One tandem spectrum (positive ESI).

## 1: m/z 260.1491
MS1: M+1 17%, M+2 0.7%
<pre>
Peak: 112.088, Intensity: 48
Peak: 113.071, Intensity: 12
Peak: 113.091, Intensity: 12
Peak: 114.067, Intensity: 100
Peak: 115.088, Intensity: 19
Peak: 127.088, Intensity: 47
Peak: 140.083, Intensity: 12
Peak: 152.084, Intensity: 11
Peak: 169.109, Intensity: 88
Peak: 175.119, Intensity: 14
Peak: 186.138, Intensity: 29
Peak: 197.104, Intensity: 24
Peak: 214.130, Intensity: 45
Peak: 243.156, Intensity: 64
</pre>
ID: Small ions: 127.088 C6H11N2O+, 115.088 C5H11N2O+. RT = 1.6 min Energy setting: 15.

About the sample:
MS platform: Waters SYNAPT G2-S
